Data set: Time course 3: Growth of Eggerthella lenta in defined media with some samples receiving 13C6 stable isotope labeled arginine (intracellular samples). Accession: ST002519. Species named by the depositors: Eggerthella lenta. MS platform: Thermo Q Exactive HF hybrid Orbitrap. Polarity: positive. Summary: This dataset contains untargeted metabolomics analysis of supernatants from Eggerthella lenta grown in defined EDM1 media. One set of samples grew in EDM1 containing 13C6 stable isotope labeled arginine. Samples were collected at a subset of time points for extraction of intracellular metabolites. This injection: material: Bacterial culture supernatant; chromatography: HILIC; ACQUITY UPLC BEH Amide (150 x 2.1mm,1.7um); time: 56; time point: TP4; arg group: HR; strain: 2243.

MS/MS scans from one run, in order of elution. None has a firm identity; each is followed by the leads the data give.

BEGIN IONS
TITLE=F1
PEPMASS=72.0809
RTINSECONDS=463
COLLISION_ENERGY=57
53.0389 5
55.0545 100 C4H7+ loss of NH3
56.0497 10 C3H6N+ loss of CH4
57.0576 44
72.0809 58 C4H10N+ (precursor)
END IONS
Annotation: Likely formula C4H9N ([M+H]+, ion C4H10N+). Confidence 0.91.
Ranked candidates: Pyrrolidine, C1CCNC1 as [M+H]+ (0.42) | 1-amino-2-methylpropan-2-ol, CC(C)(O)CN as [M+H-H2O]+ (0.05) | not listed (0.53)

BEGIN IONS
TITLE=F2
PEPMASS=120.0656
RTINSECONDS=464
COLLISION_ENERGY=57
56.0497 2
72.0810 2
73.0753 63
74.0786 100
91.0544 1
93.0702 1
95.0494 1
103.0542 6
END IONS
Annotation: The ion is C4H10NO3+. This scan alone may not settle the call. Much of the strong signal is not assigned to this ion. The spectrum may be mixed.

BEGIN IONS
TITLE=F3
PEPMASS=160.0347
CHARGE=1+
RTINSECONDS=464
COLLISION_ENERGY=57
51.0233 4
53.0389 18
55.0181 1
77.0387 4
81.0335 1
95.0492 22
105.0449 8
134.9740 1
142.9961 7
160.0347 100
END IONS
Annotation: By mass alone: 81.0335 C5H5O+. No confident formula. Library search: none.

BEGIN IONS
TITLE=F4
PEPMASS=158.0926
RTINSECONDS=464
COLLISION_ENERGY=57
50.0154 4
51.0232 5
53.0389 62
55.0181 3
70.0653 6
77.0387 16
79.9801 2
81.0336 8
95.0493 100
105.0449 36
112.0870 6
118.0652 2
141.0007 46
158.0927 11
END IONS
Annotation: Likely formula C6H11N3O2 ([M+H]+, ion C6H12N3O2+). The spectrum may be mixed.

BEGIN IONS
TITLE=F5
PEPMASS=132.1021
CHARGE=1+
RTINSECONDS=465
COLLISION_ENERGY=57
69.0701 6 C5H9+ loss of CH5NO2
86.0965 100 C5H12N+ loss of CH2O2
118.4179 3
130.2488 3
END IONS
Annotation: Tentatively Isoleucine, CCC(C)C(N)C(=O)O or a related isomer (C6H13NO2, [M+H]+). Class: Carboxylic acids and derivatives. Confidence 0.53.
Ranked candidates for C6H13NO2 [M+H]+: Isoleucine, CCC(C)C(N)C(=O)O (0.53) | Leucine, CC(C)CC(N)C(=O)O (0.09) | Norleucine, CCCCC(N)C(=O)O (0.03) | not listed (0.35)

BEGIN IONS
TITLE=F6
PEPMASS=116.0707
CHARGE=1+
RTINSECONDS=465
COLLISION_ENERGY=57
51.8218 1
55.3107 1
57.3069 1
70.0653 100 C4H8N+ pyrrolinium (proline/pyrrolidine immonium)
116.0707 13 C5H10NO2+ (precursor)
END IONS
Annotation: [M+H]+ of C5H9NO2, probably Proline, O=C(O)C1CCCN1. Class: Carboxylic acids and derivatives. This scan alone may not settle the call. Confidence 0.86.
Ranked candidates for C5H9NO2 [M+H]+: Proline, O=C(O)C1CCCN1 (0.86) | not listed (0.14)

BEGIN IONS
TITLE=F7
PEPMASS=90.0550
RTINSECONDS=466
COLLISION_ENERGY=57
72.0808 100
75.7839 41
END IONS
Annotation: The ion is C3H8NO2+. This scan alone may not settle the call. Much of the strong signal is not assigned to this ion.

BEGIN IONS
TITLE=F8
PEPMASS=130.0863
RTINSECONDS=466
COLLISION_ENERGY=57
56.0498 11 C3H6N+ loss of C3H6O2
74.0964 5 C4H12N+ loss of C2O2
84.0444 21 C4H6NO+ loss of C2H6O
84.0810 100 C5H10N+ loss of CH2O2
130.0863 18 C6H12NO2+ (precursor)
END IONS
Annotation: Tentatively Pipecolic acid, O=C(O)C1CCCCN1 (C6H11NO2, [M+H]+). Class: Carboxylic acids and derivatives. Confidence 0.69.
Ranked candidates for C6H11NO2 [M+H]+: Pipecolic acid, O=C(O)C1CCCCN1 (0.69) | not listed (0.31)

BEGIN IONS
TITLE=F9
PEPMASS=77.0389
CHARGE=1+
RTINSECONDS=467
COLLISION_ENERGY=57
50.0154 28 C4H2+•
51.0232 100 C4H3+ loss of C2H2
53.0025 2
53.0389 29
55.0182 1
65.0023 1
67.0544 1
77.0387 38 C6H5+ (precursor)
END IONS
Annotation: Ion formula probably C6H5+. Possibly formed in the source. Confidence 0.67.

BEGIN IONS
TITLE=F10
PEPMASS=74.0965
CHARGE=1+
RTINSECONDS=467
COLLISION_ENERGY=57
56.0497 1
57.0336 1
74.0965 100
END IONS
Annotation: The ion is C4H12N+.

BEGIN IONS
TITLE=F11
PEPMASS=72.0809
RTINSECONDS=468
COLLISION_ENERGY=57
53.0388 4
55.0545 100 C4H7+ loss of NH3
56.0497 9 C3H6N+ loss of CH4
57.0576 36
72.0809 73 C4H10N+ (precursor)
END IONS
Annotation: Likely formula C4H9N ([M+H]+, ion C4H10N+). Confidence 0.92.
Ranked candidates: Pyrrolidine, C1CCNC1 as [M+H]+ (0.42) | 1-amino-2-methylpropan-2-ol, CC(C)(O)CN as [M+H-H2O]+ (0.05) | not listed (0.53)

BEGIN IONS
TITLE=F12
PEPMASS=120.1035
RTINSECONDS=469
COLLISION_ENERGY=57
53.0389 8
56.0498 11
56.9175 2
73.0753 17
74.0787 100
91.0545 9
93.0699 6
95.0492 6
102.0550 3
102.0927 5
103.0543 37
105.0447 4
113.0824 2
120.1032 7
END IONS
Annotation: No confident formula. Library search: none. The spectrum may be mixed.

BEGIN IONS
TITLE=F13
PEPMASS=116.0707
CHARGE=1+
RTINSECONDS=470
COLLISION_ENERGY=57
70.0653 100 C4H8N+ loss of CH2O2
116.0707 11 C5H10NO2+ (precursor)
END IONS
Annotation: The ion is C5H10NO2+. Class: Carboxylic acids and derivatives. This scan alone may not settle the call. Confidence 0.98.
Ranked candidates for C5H9NO2 [M+H]+: Proline, O=C(O)C1CCCN1 (0.32) | 2-amino-3-methylbut-3-enoic acid, C=C(C)C(N)C(=O)O (0.03) | not listed (0.65)

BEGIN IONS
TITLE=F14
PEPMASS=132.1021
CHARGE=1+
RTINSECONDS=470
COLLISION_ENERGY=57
58.9281 2
69.0701 2
82.9559 2
86.0966 100 C5H12N+ loss of CH2O2
103.8732 2
132.1027 3 C6H14NO2+ (precursor)
END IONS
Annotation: Likely formula C6H13NO2 ([M+H]+, ion C6H14NO2+). Class: Carboxylic acids and derivatives. Confidence 0.86.
Ranked candidates for C6H13NO2 [M+H]+: Leucine, CC(C)CC(N)C(=O)O (0.34) | Norleucine, CCCCC(N)C(=O)O (0.15) | not listed (0.51)

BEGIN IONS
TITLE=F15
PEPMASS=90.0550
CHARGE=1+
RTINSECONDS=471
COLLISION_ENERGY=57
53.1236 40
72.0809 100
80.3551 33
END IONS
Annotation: The ion is C3H8NO2+. This scan alone may not settle the call. Much of the strong signal is not assigned to this ion.

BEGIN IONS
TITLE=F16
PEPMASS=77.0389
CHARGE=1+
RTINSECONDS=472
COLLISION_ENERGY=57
50.0155 28 C4H2+•
51.0233 100 C4H3+ loss of C2H2
53.0025 2
53.0389 27
55.0183 1
67.0544 2
77.0387 38 C6H5+ (precursor)
END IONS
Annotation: The ion is C6H5+. Possibly formed in the source. Confidence 0.91.

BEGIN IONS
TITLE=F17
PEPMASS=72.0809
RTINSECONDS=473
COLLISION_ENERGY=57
53.0389 5
55.0545 100 C4H7+ loss of NH3
56.0498 10 C3H6N+ loss of CH4
57.0576 46
72.0809 79 C4H10N+ (precursor)
END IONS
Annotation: Likely formula C4H9N ([M+H]+, ion C4H10N+). Confidence 0.91.
Ranked candidates: Pyrrolidine, C1CCNC1 as [M+H]+ (0.42) | 1-amino-2-methylpropan-2-ol, CC(C)(O)CN as [M+H-H2O]+ (0.05) | not listed (0.53)

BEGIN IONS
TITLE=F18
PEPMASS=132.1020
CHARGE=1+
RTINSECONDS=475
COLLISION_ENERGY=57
50.8403 2
53.3971 2
54.2312 2
69.0700 5 C5H9+ loss of CH5NO2
73.2499 2
86.0966 100 C5H12N+ loss of CH2O2
END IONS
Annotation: Tentatively Isoleucine, CCC(C)C(N)C(=O)O or a related isomer (C6H13NO2, [M+H]+). Class: Carboxylic acids and derivatives. Confidence 0.53.
Ranked candidates for C6H13NO2 [M+H]+: Isoleucine, CCC(C)C(N)C(=O)O (0.53) | Leucine, CC(C)CC(N)C(=O)O (0.09) | Norleucine, CCCCC(N)C(=O)O (0.03) | not listed (0.35)

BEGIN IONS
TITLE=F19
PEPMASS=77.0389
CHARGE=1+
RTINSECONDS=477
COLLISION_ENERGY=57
50.0155 29 C4H2+•
51.0233 100 C4H3+ loss of C2H2
53.0025 2
53.0389 24
55.0182 1
65.0024 1
77.0387 31 C6H5+ (precursor)
END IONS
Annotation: The ion is C6H5+. Possibly formed in the source. Confidence 0.91.

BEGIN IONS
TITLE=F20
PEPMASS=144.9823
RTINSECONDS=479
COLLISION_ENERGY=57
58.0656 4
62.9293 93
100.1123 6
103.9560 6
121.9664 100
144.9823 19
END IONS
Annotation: Reads as inorganic or metal-containing ion. Confidence 0.80.

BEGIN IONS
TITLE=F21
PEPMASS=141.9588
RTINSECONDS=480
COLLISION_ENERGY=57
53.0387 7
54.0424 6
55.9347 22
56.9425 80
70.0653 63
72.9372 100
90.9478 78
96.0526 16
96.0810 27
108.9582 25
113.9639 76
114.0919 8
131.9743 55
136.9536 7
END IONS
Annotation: Reads as inorganic or metal-containing ion. Confidence 0.80.

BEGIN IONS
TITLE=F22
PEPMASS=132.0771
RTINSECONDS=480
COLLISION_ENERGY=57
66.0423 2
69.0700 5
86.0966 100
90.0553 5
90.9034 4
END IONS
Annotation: The ion is C4H10N3O2+. Much of the strong signal is not assigned to this ion. The spectrum may be mixed.

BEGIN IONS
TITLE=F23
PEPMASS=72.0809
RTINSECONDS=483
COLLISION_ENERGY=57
53.0389 5
55.0545 100 C4H7+ loss of NH3
56.0498 10 C3H6N+ loss of CH4
57.0576 43
72.0809 82 C4H10N+ (precursor)
END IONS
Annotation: Likely formula C4H9N ([M+H]+, ion C4H10N+). Confidence 0.91.
Ranked candidates: Pyrrolidine, C1CCNC1 as [M+H]+ (0.42) | 1-amino-2-methylpropan-2-ol, CC(C)(O)CN as [M+H-H2O]+ (0.05) | not listed (0.53)

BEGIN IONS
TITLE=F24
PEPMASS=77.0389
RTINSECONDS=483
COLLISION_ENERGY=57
50.0154 26 C4H2+•
51.0233 100 C4H3+ loss of C2H2
53.0025 3
53.0389 28
55.0182 2
65.0024 1
67.0545 2
77.0387 35 C6H5+ (precursor)
END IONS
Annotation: Ion formula probably C6H5+. Possibly formed in the source. Confidence 0.67.

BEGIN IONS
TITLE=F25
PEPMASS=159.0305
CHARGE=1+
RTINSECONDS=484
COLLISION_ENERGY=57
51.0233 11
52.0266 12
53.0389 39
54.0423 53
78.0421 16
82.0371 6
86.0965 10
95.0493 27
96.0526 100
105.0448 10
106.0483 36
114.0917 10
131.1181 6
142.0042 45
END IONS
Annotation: The ion is C6H8NO2S+. The selected precursor is its M+1 isotope peak.

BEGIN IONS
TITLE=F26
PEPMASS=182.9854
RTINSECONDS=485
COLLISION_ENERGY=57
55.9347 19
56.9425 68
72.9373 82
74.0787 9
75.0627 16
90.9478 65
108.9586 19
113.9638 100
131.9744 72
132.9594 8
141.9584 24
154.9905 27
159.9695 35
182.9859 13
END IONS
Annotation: Reads as inorganic or metal-containing ion. Confidence 0.80.

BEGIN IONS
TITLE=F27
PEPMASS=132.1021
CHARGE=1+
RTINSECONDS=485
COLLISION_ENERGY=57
53.7567 2
54.1327 2
54.2339 2
57.8304 2
69.0700 5 C5H9+ loss of CH5NO2
86.0965 100 C5H12N+ loss of CH2O2
90.9032 3
98.2459 2
END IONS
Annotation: Likely formula C6H13NO2 ([M+H]+, ion C6H14NO2+). Class: Carboxylic acids and derivatives. Confidence 0.80.
Ranked candidates for C6H13NO2 [M+H]+: Leucine, CC(C)CC(N)C(=O)O (0.34) | Isoleucine, CCC(C)C(N)C(=O)O (0.10) | Norleucine, CCCCC(N)C(=O)O (0.03) | not listed (0.53)

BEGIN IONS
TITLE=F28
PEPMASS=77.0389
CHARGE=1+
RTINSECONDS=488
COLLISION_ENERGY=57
50.0155 30 C4H2+•
51.0233 100 C4H3+ loss of C2H2
53.0025 3
53.0389 27
55.0182 1
77.0387 39 C6H5+ (precursor)
END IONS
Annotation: The ion is C6H5+. Possibly formed in the source. Confidence 0.91.

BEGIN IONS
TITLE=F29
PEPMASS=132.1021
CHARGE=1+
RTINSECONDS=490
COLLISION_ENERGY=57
69.0700 5 C5H9+ loss of CH5NO2
77.9662 1
78.6509 1
78.8191 1
86.0965 100 C5H12N+ loss of CH2O2
112.6845 1
127.5226 1
END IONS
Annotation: Likely formula C6H13NO2 ([M+H]+, ion C6H14NO2+). Class: Carboxylic acids and derivatives. Confidence 0.77.
Ranked candidates for C6H13NO2 [M+H]+: Leucine, CC(C)CC(N)C(=O)O (0.34) | Isoleucine, CCC(C)C(N)C(=O)O (0.10) | Norleucine, CCCCC(N)C(=O)O (0.03) | not listed (0.53)
